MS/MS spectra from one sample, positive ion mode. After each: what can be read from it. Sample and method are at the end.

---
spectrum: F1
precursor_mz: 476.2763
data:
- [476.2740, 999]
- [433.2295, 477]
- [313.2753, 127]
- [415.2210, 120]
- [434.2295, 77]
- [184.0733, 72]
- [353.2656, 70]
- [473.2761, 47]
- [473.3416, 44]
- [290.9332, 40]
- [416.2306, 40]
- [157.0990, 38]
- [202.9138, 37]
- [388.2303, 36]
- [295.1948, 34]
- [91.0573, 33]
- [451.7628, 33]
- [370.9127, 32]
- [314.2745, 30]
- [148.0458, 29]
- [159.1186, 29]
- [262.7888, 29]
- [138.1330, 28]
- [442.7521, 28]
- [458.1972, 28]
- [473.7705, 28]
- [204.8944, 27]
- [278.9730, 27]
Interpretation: Tentatively the lipid LPE 16:0 (C21H44NO7P, [M+Na]+). (p = 0.60). Retention time: 8.4 min.
Fragment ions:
353.2656: C19H38NaO4+
415.2210: C19H37NaO6P+
433.2295: C19H39NaO7P+
476.2740: precursor

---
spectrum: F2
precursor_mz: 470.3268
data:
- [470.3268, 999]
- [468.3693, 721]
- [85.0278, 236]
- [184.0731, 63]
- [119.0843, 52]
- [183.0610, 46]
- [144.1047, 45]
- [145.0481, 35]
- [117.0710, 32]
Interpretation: Composition C29H44NO4+; not identified further. Retention time: 8.4 min.

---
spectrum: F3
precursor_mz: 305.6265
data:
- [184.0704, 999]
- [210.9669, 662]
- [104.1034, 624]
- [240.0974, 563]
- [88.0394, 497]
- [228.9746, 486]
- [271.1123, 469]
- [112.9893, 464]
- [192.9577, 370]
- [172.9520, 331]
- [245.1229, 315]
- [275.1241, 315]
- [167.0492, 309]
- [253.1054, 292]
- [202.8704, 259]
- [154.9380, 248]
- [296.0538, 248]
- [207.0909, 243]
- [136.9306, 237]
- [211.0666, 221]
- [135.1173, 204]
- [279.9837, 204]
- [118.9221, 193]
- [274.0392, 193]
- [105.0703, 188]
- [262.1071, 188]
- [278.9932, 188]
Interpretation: Fragments with one fitting formula: 105.0703 C8H9+, 88.0394 C3H6NO2+. No formula scored well. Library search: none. Retention time: 8.4 min.

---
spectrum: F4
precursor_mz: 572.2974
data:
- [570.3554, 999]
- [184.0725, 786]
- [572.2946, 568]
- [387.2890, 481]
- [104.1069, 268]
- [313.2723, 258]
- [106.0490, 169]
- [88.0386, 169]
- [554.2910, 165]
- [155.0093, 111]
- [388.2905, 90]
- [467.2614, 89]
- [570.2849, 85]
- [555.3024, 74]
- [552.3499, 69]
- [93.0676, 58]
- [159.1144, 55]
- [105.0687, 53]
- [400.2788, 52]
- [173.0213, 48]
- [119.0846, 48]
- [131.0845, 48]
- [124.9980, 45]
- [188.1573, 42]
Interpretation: Composition C28H47NO9P+; not identified further. Likely class: Glycerophospholipids. (p = 0.92). Retention time: 8.4 min.
Fragment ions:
88.0386: C3H6NO2+
104.1069: C5H14NO+
105.0687: C8H9+
106.0490: C3H8NO3+
119.0846: C9H11+
124.9980: C2H6O4P+
131.0845: C10H11+
155.0093: C3H8O5P+
184.0725: C5H15NO4P+
313.2723: C19H37O3+
387.2890: C25H39O3+
572.2946: precursor

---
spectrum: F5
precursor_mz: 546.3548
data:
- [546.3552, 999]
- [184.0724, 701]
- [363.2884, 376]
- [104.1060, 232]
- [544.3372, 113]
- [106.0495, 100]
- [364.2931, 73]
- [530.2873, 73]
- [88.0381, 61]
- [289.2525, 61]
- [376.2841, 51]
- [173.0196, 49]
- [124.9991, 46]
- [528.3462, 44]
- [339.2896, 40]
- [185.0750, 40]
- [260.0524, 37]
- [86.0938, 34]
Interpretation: Likely formula C28H52NO7P ([M+H]+, ion C28H53NO7P+). Likely class: Glycerophospholipids. (p = 0.92). Retention time: 8.5 min.
Fragment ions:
88.0381: C3H6NO2+
104.1060: C5H14NO+
106.0495: C3H8NO3+
124.9991: C2H6O4P+
173.0196: C3H10O6P+
184.0724: C5H15NO4P+
289.2525: C20H33O+
339.2896: C21H39O3+
363.2884: C23H39O3+
376.2841: C23H38NO3+
528.3462: C28H51NO6P+
546.3552: precursor

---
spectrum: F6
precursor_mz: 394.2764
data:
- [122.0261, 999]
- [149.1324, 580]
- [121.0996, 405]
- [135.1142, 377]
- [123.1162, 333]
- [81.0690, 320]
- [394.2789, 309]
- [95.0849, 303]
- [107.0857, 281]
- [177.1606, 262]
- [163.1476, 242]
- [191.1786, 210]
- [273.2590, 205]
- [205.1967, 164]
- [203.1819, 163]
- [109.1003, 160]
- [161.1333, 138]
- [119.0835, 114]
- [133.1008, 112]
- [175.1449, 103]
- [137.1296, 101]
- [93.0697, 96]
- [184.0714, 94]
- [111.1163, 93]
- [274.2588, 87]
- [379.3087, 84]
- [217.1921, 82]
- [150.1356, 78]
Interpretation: Tentatively S-geranylgeranyl-cysteine, CC(C)=CCCC(C)=CCCC(C)=CCCC(C)=CCSCC(N)C(=O)O (C23H39NO2S, [M+H]+). Likely class: Prenol lipids. This scan alone may not settle the call. (p = 0.53). Retention time: 8.5 min.
Fragment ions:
81.0690: C6H9+
93.0697: C7H9+
95.0849: C7H11+
107.0857: C8H11+
109.1003: C8H13+
111.1163: C8H15+
119.0835: C9H11+
121.0996: C9H13+
122.0261: C3H8NO2S+
123.1162: C9H15+
133.1008: C10H13+
149.1324: C11H17+
163.1476: C12H19+
191.1786: C14H23+
203.1819: C12H27S+
217.1921: C16H25+
273.2590: C17H37S+
394.2789: precursor
Possible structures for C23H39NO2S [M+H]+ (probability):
S-geranylgeranyl-cysteine, CC(C)=CCCC(C)=CCCC(C)=CCCC(C)=CCSCC(N)C(=O)O, p=53%
CC(C)=CCCC(C)=CCC(C=C(C)CCC=C(C)C)SCC(N)C(=O)O, p=5%
CC(C)=CCCC(C)=CCCC(C)=CCCC(C)=CCNC(CS)C(=O)O, p=5%
CC(C)=CCCC(C)=CCCC(C)=CCCC(C)=CCOC(=O)C(N)CS, p=3%
other, p=34%

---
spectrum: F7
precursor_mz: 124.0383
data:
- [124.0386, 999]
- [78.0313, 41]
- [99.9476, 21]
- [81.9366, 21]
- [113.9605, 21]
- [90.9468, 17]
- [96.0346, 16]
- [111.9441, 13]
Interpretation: Tentative composition C6H6NO2+. This scan alone may not settle the call. Retention time: 8.5 min.

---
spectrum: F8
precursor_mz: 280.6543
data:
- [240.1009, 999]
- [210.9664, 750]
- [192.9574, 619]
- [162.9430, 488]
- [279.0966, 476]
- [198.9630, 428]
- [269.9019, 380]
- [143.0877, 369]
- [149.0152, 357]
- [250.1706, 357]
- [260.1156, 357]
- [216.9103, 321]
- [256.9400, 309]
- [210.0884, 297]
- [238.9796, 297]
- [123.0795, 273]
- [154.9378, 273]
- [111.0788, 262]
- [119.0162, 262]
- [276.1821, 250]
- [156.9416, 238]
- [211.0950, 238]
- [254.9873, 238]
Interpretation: Reads as inorganic or metal-containing ion. This scan alone may not settle the call. (p = 0.78). Retention time: 8.5 min.

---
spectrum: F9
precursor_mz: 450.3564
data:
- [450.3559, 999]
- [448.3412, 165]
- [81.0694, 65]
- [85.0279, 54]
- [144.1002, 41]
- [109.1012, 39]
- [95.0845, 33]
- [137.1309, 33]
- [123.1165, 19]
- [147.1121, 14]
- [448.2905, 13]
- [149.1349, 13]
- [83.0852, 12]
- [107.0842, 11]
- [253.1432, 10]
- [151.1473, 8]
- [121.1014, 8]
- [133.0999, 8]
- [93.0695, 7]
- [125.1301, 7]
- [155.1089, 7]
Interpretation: Tentative composition C27H48NO4+. (p = 0.83). Retention time: 8.6 min.
Fragment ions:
81.0694: C6H9+
83.0852: C6H11+
85.0279: C4H5O2+
93.0695: C7H9+
95.0845: C7H11+
107.0842: C8H11+
109.1012: C8H13+
121.1014: C9H13+
123.1165: C9H15+
133.0999: C10H13+
137.1309: C10H17+
144.1002: C7H14NO2+
151.1473: C11H19+
253.1432: C14H21O4+
450.3559: precursor

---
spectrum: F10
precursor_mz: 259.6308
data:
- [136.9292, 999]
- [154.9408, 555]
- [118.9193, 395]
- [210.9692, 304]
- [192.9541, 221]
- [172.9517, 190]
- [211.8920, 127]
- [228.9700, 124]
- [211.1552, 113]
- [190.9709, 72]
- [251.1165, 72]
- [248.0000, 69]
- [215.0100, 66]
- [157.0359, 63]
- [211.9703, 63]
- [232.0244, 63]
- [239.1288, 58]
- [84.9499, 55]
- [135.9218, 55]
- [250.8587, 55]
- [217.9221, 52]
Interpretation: Reads as inorganic or metal-containing ion. (p = 0.80). Retention time: 8.6 min.

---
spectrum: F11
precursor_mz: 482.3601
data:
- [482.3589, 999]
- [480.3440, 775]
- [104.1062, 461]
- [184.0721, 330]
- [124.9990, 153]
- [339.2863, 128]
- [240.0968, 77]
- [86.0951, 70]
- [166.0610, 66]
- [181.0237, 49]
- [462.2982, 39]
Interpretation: Probably LPC O-16:0, C24H52NO6P, as [M+H]+. (p = 0.74). Retention time: 8.6 min.
Fragment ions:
86.0951: C5H12N+
104.1062: C5H14NO+
124.9990: C2H6O4P+
166.0610: C5H13NO3P+
181.0237: C5H10O5P+
184.0721: C5H15NO4P+
240.0968: C8H19NO5P+
339.2863: C21H39O3+
482.3589: precursor

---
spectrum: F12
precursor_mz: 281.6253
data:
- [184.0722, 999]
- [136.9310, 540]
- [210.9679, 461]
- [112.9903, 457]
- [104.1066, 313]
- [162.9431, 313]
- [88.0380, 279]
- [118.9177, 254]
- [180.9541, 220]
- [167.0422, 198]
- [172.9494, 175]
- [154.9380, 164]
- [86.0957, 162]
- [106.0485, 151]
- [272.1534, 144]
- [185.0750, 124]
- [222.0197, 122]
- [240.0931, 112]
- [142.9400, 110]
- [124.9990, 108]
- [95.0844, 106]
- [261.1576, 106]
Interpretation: No formula scored well. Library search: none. Retention time: 8.7 min.

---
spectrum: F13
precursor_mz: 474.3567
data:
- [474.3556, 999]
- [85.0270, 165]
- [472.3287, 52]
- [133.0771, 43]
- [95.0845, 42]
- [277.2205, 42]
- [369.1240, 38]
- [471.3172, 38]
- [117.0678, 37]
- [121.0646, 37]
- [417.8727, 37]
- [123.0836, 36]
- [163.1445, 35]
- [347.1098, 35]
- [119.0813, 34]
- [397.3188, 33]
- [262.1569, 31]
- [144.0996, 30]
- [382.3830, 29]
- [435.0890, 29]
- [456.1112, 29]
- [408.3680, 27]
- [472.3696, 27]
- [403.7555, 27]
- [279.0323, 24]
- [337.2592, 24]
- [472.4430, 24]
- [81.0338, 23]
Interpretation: Tentative composition C29H48NO4+. Retention time: 8.7 min.

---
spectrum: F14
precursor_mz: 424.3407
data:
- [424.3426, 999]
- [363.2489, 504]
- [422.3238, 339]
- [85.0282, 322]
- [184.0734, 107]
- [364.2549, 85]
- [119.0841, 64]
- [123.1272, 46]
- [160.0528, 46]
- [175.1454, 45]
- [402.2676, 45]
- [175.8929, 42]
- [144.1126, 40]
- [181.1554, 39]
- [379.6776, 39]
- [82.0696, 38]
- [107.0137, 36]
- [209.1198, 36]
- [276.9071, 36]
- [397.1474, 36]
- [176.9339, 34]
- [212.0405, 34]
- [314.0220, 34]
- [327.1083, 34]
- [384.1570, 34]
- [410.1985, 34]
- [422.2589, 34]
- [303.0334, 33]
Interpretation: Tentative composition C25H46NO4+. This scan alone may not settle the call. Retention time: 8.7 min.

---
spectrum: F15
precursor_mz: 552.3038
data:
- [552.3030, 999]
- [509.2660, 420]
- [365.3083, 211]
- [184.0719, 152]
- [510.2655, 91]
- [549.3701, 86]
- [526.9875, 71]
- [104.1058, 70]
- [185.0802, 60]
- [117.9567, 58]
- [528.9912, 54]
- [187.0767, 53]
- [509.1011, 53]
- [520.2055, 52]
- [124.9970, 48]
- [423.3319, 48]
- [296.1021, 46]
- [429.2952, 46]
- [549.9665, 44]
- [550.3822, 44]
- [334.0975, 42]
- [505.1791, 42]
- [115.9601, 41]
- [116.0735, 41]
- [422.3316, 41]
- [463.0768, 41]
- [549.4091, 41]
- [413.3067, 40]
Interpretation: Tentative composition C27H48NNaO7P+. This scan alone may not settle the call. Retention time: 8.8 min.

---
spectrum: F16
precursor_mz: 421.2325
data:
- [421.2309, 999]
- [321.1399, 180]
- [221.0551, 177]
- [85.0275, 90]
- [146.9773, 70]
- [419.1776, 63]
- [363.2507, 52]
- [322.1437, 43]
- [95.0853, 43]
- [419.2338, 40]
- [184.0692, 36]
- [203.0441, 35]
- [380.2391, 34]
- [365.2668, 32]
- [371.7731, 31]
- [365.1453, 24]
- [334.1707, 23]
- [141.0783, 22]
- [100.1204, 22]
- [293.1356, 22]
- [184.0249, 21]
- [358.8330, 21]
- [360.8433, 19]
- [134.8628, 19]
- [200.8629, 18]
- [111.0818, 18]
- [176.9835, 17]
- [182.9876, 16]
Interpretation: Tentatively Tri(butoxyethyl)phosphate, CCCCOCCOP(=O)(OCCOCCCC)OCCOCCCC (C18H39O7P, [M+Na]+). Retention time: 8.8 min.

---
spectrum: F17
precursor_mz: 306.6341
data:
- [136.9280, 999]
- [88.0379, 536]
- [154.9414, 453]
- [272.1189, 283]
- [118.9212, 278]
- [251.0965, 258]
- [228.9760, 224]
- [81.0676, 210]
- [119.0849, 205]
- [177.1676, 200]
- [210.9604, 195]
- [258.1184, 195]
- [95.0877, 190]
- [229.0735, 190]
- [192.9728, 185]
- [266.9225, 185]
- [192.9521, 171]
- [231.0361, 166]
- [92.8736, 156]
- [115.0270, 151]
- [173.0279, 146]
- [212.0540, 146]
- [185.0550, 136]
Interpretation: Fragments with one fitting formula: 88.0379 C3H6NO2+. No formula scored well. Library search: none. Retention time: 8.8 min.

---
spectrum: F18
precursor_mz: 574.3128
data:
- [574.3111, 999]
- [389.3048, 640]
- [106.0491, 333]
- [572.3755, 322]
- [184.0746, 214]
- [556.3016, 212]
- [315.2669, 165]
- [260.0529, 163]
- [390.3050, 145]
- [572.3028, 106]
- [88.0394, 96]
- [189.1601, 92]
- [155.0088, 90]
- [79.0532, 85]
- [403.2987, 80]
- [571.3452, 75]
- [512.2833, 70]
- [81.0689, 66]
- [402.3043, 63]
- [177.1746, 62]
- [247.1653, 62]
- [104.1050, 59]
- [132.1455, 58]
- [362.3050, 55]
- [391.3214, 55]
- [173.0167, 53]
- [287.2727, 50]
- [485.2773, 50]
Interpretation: Probably LPS 22:4, C28H48NO9P, as [M+H]+. (p = 0.75). Retention time: 8.9 min.
Fragment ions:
79.0532: C6H7+
81.0689: C6H9+
88.0394: C3H6NO2+
104.1050: C5H14NO+
106.0491: C3H8NO3+
155.0088: C3H8O5P+
184.0746: C12H10NO+
287.2727: C21H35+
315.2669: C22H35O+
362.3050: C23H40NO2+
389.3048: C25H41O3+
391.3214: C25H43O3+
556.3016: C28H47NO8P+
574.3111: precursor

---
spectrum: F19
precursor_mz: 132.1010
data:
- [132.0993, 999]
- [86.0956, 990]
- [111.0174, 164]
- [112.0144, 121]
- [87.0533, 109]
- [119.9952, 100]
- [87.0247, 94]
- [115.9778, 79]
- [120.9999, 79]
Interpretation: Losses from the precursor: CH2O2 to 86.0956. Fragments with one fitting formula: 86.0956 C5H12N+. Possible markers: 86.0956 (leucine or isoleucine immonium). Tentative formulas, best first: C6H14NO2+ (score 0.14, explains 31%). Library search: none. Retention time: 8.9 min.

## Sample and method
Sample origin: Mus musculus
Mass spectrometer: maXis
Sample metadata: health: autism spectrum disorder model
Title: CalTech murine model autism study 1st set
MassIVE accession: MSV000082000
